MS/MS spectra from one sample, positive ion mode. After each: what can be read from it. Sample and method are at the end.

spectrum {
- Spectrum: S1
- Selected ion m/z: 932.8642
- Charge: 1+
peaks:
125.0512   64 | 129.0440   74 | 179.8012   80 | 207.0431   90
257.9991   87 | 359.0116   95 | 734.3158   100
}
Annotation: Tentative composition C59H114NO6+. Some main peaks are unassigned, so the spectrum may be mixed. RT = 13.5 min CE 35.

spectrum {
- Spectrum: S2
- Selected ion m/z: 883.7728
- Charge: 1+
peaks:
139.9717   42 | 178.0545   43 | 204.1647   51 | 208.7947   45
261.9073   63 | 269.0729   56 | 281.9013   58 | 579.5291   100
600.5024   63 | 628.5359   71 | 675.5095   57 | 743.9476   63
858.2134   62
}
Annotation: Ion formula C55H104NaO6+; adduct and structure open. This ion alone may not settle the call. Some main peaks are unassigned, so the spectrum may be mixed. RT = 13.4 min CE 35.

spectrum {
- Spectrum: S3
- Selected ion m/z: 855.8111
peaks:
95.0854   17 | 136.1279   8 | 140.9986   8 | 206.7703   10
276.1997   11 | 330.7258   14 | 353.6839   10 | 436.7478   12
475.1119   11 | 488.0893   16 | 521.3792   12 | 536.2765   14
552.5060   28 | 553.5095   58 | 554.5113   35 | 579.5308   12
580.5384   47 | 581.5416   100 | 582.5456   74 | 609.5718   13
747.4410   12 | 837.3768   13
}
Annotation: Tentative composition C52H107N2O6+. This ion alone may not settle the call. RT = 13.4 min CE 35.

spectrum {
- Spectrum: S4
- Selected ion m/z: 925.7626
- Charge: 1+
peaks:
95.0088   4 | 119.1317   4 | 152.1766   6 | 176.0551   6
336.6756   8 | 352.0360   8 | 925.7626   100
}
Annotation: Ion formula C57H106KO6+; adduct and structure open. This ion alone may not settle the call. RT = 13.4 min CE 35.

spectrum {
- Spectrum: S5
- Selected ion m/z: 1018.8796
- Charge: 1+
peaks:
131.0491   34 C9H7O+ | 173.0597   100 C11H9O2+ | 174.0632   37 | 229.1225   15 C15H17O2+
230.1267   9 | 322.1530   8 | 335.2008   10 C23H27O2+ | 336.2047   12
377.2112   9 C25H29O3+ | 378.2157   10 | 434.2779   9 | 443.3529   12 C29H47O3+
444.3563   10 | 445.3574   8 | 462.2741   8 | 592.4448   8
648.5096   11 C43H68O4+• | 649.5131   17 | 703.5673   8 C47H75O4+ | 704.5688   36
705.5740   39 | 733.5665   13
}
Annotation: Tentative composition C66H116NO6+. Confidence 0.70. RT = 13.4 min CE 35.

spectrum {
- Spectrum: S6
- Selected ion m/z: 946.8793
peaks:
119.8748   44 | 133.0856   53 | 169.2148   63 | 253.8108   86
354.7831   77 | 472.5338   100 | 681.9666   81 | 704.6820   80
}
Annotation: Tentative composition C60H116NO6+. Some main peaks are unassigned, so the spectrum may be mixed. RT = 13.5 min CE 35.

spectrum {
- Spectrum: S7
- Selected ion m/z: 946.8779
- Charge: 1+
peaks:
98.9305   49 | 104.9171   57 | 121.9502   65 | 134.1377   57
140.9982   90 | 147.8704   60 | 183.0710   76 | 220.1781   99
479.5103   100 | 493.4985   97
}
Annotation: Tentative composition C60H116NO6+. This scan alone may not settle the call. Some main peaks are unassigned, so the spectrum may be mixed. RT = 13.4 min CE 35.

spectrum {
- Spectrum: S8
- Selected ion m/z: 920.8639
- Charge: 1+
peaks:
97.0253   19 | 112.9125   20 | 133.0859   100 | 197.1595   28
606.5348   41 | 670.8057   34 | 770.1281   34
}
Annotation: C58H114NO6+; most likely C58H110O6 as [M+NH4]+. No structure assigned. Some main peaks are unassigned, so the spectrum may be mixed. RT = 13.5 min CE 35.

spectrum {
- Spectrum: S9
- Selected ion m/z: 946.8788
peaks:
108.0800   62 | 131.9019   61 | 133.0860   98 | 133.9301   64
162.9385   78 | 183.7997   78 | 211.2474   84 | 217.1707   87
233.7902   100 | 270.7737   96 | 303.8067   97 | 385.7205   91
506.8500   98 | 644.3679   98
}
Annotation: Tentative composition C60H116NO6+. This scan alone may not settle the call. Some main peaks are unassigned, so the spectrum may be mixed. RT = 13.5 min CE 35.

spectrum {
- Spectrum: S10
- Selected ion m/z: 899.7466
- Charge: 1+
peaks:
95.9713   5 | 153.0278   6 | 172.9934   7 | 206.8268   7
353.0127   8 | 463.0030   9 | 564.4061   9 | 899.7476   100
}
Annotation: Ion formula C55H104KO6+; adduct and structure open. This ion alone may not settle the call. RT = 13.4 min CE 35.

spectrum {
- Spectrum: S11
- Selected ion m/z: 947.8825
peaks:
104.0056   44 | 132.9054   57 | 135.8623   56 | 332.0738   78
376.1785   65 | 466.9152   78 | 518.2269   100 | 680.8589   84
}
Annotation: Tentative composition C60H116NO6+. The selected precursor is its M+1 isotope peak. RT = 13.5 min CE 35.

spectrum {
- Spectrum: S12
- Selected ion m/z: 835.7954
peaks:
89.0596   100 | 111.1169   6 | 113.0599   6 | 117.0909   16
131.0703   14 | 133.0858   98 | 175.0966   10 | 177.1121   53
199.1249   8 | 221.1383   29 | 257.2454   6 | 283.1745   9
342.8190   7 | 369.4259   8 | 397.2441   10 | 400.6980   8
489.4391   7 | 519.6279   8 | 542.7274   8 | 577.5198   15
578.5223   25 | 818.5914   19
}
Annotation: Tentative composition C53H104NO5+. RT = 13.5 min CE 35.

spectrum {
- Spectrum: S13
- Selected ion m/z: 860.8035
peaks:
95.0854   6 C7H11+ | 97.1011   9 C7H13+ | 107.9135   4 | 110.9997   5
133.0857   37 | 133.0905   6 | 159.9424   6 | 167.1702   8
177.1117   16 | 187.7711   8 | 368.9782   8 | 427.8386   10
559.0813   10 | 564.6477   8 | 575.5035   18 C37H67O4+ | 577.5197   30 C37H69O4+
603.5352   100 C39H71O4+ | 705.5936   9 | 842.8098   9 | 843.6396   15
860.8143   9 precursor
}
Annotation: C55H106NO5+; most likely C55H102O5 as [M+NH4]+. No structure assigned. Class: Glycerolipids. This scan alone may not settle the call. Confidence 0.78. The spectrum may be mixed. RT = 13.5 min CE 35.

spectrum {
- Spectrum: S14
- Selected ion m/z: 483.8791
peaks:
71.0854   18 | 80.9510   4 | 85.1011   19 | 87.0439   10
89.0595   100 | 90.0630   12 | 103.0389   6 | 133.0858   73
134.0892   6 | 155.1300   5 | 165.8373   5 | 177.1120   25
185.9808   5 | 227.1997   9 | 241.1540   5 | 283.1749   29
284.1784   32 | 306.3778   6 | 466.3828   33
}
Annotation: Fragments with one fitting formula: 103.0389 C4H7O3+, 89.0595 C4H9O2+, 87.0439 C4H7O2+, 85.1011 C6H13+, 71.0854 C5H11+. Possible markers: 89.0595 (polyethylene glycol unit). Formula: undetermined. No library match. The spectrum may be mixed. RT = 13.4 min CE 35.

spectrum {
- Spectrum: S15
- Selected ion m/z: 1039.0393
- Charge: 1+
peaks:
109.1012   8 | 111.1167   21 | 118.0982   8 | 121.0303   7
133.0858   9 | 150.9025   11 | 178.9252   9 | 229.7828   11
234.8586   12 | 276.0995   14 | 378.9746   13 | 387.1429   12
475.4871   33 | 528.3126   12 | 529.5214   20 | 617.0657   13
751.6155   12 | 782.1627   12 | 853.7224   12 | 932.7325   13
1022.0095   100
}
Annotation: Mass differences fit NH3 to 1022.0095. Fragments with one fitting formula: 111.1167 C8H15+, 109.1012 C8H13+. Formula: undetermined. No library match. RT = 13.5 min CE 35.

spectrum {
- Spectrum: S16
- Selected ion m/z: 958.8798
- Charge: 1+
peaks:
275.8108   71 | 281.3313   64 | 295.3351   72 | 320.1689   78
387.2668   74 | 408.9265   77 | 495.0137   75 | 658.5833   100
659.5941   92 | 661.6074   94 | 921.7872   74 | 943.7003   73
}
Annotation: Ion formula C61H116NO6+; adduct and structure open. RT = 13.4 min CE 35.

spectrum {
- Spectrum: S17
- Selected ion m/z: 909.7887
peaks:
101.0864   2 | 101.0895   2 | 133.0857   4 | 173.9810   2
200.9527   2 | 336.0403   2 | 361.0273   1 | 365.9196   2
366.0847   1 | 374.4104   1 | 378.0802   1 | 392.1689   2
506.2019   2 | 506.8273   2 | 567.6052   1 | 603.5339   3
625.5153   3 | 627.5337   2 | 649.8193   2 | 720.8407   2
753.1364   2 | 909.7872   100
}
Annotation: Ion formula C57H106NaO6+; adduct and structure open. This scan alone may not settle the call. RT = 13.5 min CE 35.

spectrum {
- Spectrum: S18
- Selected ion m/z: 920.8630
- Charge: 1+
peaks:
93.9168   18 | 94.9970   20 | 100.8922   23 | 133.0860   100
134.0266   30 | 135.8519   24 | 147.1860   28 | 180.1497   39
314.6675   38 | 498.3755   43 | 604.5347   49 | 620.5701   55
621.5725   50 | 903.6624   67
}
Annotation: Tentative composition C58H114NO6+. RT = 13.5 min CE 35.

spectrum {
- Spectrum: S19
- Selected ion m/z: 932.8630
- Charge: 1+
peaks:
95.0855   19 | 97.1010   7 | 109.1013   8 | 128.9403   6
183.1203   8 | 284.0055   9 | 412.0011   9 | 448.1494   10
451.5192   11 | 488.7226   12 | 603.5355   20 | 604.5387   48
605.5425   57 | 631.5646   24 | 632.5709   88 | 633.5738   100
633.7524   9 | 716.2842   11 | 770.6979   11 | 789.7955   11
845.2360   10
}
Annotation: Ion formula C59H114NO6+; adduct and structure open. RT = 13.4 min CE 35.

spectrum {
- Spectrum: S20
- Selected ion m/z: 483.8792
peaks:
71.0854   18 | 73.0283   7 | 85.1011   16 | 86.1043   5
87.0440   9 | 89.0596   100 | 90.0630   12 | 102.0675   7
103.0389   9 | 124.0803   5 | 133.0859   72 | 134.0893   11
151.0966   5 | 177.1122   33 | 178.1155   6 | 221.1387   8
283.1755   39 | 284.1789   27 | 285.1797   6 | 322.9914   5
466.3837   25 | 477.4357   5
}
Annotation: Fragments with one fitting formula: 151.0966 C6H15O4+, 103.0389 C4H7O3+, 89.0596 C4H9O2+, 87.0440 C4H7O2+, 85.1011 C6H13+, 73.0283 C3H5O2+, 71.0854 C5H11+. Possible markers: 89.0596 (polyethylene glycol unit). Formula: undetermined. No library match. The spectrum may be mixed. RT = 13.5 min CE 35.

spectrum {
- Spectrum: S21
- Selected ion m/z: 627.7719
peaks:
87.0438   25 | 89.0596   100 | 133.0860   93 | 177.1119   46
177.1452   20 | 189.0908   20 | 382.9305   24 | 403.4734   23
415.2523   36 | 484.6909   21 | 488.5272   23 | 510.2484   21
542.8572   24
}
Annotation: Fragments with one fitting formula: 89.0596 C4H9O2+, 87.0438 C4H7O2+. Possible markers: 89.0596 (polyethylene glycol unit). Formula: undetermined. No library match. RT = 13.5 min CE 35.

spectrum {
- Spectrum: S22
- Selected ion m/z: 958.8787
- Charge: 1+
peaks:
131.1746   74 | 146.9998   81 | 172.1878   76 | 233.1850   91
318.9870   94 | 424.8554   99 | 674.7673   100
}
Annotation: Ion formula C61H116NO6+; adduct and structure open. This scan alone may not settle the call. Some main peaks are unassigned, so the spectrum may be mixed. RT = 13.5 min CE 35.

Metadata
Species: Homo sapiens
Acquired on: Obitrap ID-X Tribrid
Time: 834 days post-mortem
Method: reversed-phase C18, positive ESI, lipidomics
Clinical group: deceased body donor
Material: tibial bone
Decomposition stage: Skeletonised
Data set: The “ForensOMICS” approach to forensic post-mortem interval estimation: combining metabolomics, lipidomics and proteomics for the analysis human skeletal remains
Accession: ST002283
